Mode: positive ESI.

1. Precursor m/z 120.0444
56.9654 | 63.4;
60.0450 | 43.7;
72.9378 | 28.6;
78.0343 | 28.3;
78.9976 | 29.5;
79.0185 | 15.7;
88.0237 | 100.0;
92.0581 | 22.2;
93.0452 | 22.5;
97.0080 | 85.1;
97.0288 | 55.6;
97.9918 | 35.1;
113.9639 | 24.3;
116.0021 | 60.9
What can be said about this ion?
Best ion formula, uncertain: C7H6NO+. The call may need more than this one scan. Much of the strong signal is not assigned to this ion. It comes off at 1389 s.

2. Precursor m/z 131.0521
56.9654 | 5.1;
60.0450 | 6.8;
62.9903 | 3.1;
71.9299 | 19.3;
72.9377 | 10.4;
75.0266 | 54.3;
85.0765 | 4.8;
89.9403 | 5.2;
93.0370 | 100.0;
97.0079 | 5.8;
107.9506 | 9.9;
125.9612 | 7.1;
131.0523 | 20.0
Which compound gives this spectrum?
Best ion formula, uncertain: C6H11OS+. The call may need more than this one scan. (p = 0.75). It comes off at 1422 s.
Assigned peaks: 75.0266: C3H7S+; 93.0370: C3H9OS+; 131.0523: C6H11OS+ (precursor)

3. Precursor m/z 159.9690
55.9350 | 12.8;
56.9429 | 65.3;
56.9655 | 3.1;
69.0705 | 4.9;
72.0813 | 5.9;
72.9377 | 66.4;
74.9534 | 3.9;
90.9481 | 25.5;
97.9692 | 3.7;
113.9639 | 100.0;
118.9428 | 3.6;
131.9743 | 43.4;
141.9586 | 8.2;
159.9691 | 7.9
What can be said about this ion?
Reads as inorganic or metal-containing ion. (p = 0.80). It comes off at 1392 s.

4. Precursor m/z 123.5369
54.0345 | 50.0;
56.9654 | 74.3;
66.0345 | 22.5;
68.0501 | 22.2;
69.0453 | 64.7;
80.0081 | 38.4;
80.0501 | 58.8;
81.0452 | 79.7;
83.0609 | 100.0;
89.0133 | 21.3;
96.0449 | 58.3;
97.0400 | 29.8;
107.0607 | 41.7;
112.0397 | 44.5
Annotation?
Unassigned. It comes off at 1379 s.

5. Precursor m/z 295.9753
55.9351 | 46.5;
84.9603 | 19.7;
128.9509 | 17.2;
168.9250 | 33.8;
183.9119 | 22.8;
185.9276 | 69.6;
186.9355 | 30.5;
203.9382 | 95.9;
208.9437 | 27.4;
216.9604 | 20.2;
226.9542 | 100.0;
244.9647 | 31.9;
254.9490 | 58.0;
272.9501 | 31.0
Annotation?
Reads as inorganic or metal-containing ion. (p = 0.80). It comes off at 1335 s.

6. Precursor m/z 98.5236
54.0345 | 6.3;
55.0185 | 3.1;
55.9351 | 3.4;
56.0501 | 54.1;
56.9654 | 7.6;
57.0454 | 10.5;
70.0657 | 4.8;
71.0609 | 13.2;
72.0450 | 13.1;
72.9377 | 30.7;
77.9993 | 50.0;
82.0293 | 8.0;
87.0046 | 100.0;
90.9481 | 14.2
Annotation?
Unknown. It comes off at 1408 s.

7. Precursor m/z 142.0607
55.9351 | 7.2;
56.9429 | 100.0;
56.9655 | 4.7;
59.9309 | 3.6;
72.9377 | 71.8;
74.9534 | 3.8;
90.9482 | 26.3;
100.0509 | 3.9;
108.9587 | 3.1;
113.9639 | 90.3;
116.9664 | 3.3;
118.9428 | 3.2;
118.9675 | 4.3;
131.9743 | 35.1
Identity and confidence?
Reads as inorganic or metal-containing ion. (p = 0.80). It comes off at 1420 s.

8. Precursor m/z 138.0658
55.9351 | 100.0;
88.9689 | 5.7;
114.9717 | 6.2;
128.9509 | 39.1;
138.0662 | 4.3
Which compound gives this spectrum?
The ion is C6H8N3O+. This scan alone may not settle the call. Much of the strong signal is not assigned to this ion. It comes off at 1351 s.

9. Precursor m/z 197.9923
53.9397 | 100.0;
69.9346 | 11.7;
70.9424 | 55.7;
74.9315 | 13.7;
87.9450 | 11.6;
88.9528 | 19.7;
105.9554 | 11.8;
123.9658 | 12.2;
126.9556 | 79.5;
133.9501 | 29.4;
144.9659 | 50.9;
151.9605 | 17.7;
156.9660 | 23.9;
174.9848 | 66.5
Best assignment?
Reads as inorganic or metal-containing ion. (p = 0.80). It comes off at 1347 s.

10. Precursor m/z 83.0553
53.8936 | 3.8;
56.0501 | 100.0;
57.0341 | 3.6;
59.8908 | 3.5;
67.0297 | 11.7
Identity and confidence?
No confident match or formula. It comes off at 1339 s.

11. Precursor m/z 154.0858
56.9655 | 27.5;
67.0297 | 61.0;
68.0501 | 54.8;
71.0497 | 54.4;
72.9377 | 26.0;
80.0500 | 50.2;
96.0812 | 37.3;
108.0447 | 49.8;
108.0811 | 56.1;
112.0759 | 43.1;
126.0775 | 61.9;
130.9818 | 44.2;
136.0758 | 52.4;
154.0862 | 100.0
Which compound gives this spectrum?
Likely formula C8H11NO2 ([M+H]+, ion C8H12NO2+). (p = 0.79). It comes off at 1408 s.
Assigned peaks: 68.0501: C4H6N+; 71.0497: C4H7O+; 80.0500: C5H6N+; 96.0812: C6H10N+; 108.0447: C6H6NO+; 108.0811: C7H10N+; 112.0759: C6H10NO+; 136.0758: C8H10NO+; 154.0862: C8H12NO2+ (precursor)

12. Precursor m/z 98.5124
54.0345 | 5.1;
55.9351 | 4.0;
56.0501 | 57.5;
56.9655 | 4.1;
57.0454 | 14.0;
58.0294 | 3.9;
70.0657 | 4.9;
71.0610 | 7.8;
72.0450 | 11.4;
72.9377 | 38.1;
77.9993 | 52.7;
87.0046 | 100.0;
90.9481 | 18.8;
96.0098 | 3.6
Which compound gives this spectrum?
No annotation. It comes off at 1386 s.

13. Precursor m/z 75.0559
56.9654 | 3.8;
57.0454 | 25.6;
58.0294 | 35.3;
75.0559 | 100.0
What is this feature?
Best ion formula, uncertain: C2H7N2O+. (p = 0.83). It comes off at 1421 s.
Assigned peaks: 57.0454: C2H5N2+; 58.0294: C2H4NO+; 75.0559: C2H7N2O+ (precursor)
Chance of each structure for C2H6N2O [M+H]+: Acethydrazide, CC(=O)NN 9%; 1-hydroxyaziridin-2-amine, NC1CN1O 9%; Methylurea, CNC(N)=O 6%; 3-aminoaziridin-2-ol, NC1NC1O 6%; not listed 70%

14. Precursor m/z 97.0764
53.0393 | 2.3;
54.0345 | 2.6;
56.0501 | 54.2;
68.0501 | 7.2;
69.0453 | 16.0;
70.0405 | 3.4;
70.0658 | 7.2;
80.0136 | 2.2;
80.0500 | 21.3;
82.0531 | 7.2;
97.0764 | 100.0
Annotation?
Losses from the precursor: NH3 to 80.0500, HCN to 70.0658, C2H4 to 69.0453. Fragments with one fitting formula: 80.0500 C5H6N+, 70.0658 C4H8N+, 69.0453 C3H5N2+, 68.0501 C4H6N+, 56.0501 C3H6N+. It comes off at 1379 s.

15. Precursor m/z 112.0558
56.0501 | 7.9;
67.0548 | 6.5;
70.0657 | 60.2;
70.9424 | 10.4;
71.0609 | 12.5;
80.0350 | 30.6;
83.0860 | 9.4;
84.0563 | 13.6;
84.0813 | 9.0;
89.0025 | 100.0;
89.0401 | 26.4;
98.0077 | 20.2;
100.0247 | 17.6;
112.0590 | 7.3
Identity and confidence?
Unknown. It comes off at 1337 s.

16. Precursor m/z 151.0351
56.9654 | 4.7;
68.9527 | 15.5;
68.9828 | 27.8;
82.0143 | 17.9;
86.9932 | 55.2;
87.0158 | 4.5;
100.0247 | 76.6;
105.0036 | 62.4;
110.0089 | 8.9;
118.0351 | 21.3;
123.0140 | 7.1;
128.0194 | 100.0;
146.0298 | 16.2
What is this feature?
Likely magnesium adduct ion: MgC5H7N2O2+. (p = 0.79). It comes off at 1381 s.

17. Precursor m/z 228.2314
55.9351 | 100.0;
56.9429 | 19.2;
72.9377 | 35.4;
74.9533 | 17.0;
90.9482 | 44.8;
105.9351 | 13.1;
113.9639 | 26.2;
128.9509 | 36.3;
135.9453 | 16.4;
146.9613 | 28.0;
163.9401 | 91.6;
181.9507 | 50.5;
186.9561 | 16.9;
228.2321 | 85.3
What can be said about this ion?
Reads as inorganic or metal-containing ion. (p = 0.80). It comes off at 1380 s.

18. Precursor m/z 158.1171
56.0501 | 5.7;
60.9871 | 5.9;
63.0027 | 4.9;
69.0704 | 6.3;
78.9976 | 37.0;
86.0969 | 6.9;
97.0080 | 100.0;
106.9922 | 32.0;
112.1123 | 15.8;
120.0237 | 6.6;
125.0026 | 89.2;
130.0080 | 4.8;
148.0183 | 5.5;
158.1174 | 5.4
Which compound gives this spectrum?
Best ion formula, uncertain: C8H16NO2+. Much of the strong signal is not assigned to this ion. It comes off at 1351 s.

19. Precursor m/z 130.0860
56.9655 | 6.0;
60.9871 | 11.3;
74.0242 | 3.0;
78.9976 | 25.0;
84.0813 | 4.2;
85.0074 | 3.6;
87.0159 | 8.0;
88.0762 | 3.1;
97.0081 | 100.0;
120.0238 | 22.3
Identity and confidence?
Best ion formula, uncertain: C6H12NO2+. Much of the strong signal is not assigned to this ion. It comes off at 1366 s.

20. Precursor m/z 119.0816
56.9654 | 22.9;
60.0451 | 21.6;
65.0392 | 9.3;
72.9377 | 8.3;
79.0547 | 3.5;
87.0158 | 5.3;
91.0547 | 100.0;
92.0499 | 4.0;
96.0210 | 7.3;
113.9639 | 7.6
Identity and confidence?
Best ion formula, uncertain: C4H11N2O2+. Much of the strong signal is not assigned to this ion. It comes off at 1409 s.

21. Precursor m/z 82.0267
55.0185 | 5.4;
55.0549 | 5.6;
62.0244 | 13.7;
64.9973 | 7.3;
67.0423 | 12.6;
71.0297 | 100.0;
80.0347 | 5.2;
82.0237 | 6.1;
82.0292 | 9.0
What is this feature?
Unassigned. It comes off at 1376 s.

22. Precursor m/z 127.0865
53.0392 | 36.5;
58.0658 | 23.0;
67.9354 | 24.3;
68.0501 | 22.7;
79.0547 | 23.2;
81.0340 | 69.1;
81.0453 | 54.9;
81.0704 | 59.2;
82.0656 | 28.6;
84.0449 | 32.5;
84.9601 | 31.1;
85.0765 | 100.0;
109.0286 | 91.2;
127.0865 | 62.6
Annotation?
Likely formula C6H10N2O ([M+H]+, ion C6H11N2O+). (p = 0.81). It comes off at 1411 s.
Assigned peaks: 53.0392: C4H5+; 58.0658: C3H8N+; 68.0501: C4H6N+; 81.0340: C5H5O+; 81.0453: C4H5N2+; 82.0656: C5H8N+; 84.0449: C4H6NO+; 85.0765: C4H9N2+; 127.0865: C6H11N2O+ (precursor)

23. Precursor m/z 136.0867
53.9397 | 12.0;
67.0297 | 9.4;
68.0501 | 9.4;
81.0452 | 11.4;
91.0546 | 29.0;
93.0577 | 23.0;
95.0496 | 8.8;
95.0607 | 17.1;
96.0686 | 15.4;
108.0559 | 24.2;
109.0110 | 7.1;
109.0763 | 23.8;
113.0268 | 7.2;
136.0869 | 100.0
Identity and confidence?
The ion is C7H10N3+. (p = 0.99). It comes off at 1391 s.
Assigned peaks: 67.0297: C3H3N2+; 68.0501: C4H6N+; 81.0452: C4H5N2+; 93.0577: C6H7N+•; 95.0607: C5H7N2+; 108.0559: C5H6N3+; 109.0763: C6H9N2+; 136.0869: C7H10N3+ (precursor)

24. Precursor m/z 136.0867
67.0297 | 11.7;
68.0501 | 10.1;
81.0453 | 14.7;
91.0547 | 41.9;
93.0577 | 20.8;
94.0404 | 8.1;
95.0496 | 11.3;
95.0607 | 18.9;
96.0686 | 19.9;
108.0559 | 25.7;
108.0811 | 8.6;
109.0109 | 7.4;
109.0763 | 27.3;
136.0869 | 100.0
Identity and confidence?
The ion is C7H10N3+. (p = 0.99). It comes off at 1414 s.
Assigned peaks: 67.0297: C3H3N2+; 68.0501: C4H6N+; 81.0453: C4H5N2+; 93.0577: C6H7N+•; 94.0404: C4H4N3+; 95.0607: C5H7N2+; 108.0559: C5H6N3+; 109.0763: C6H9N2+; 136.0869: C7H10N3+ (precursor)

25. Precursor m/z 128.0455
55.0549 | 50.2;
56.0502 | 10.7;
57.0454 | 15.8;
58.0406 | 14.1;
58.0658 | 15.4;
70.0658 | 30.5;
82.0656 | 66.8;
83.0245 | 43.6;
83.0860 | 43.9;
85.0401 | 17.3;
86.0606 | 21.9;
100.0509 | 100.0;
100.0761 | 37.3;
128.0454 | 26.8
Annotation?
Best ion formula, uncertain: C4H6N3O2+. It comes off at 1332 s.

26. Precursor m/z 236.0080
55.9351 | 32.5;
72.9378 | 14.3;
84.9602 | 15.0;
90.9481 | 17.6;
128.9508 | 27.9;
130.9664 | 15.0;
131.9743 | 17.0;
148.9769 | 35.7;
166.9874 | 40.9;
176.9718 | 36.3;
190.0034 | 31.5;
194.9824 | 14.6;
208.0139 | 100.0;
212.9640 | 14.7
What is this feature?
Reads as inorganic or metal-containing ion. (p = 0.80). It comes off at 1336 s.

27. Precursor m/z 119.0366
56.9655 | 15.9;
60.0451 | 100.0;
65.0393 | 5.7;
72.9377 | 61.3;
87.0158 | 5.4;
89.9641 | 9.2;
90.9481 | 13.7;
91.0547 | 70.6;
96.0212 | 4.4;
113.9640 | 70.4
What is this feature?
Fragments with one fitting formula: 65.0393 C5H5+. It comes off at 1376 s.

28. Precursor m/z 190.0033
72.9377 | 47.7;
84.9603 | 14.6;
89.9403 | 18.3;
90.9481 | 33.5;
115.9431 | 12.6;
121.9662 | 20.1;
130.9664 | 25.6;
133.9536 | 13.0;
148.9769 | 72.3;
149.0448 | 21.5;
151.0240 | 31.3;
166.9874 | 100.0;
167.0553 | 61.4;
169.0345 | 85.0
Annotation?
Reads as inorganic or metal-containing ion. (p = 0.65). It comes off at 1379 s.

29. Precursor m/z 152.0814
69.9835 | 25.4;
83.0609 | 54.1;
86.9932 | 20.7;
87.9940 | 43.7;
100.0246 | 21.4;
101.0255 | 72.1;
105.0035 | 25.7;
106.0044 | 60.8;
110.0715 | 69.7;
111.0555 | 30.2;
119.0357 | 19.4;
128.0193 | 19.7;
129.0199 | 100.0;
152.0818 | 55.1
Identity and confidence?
Best ion formula, uncertain: C7H10N3O+. It comes off at 1425 s.

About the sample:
Source: Arabidopsis thaliana
MS platform: Q Exactive
Study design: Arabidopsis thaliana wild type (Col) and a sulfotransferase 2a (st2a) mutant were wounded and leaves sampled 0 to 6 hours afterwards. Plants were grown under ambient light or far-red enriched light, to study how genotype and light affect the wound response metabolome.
Sample: time: 0 h after wounding; method: C18 reverse phase, positive ESI, Q Exactive; genotype: wild type (Col); material: leaves; treatment: wounding; setting: ambient light; extract: methanol-water (1:1)
Data set: Athaliana WT mutant 0-6h positive mode
MassIVE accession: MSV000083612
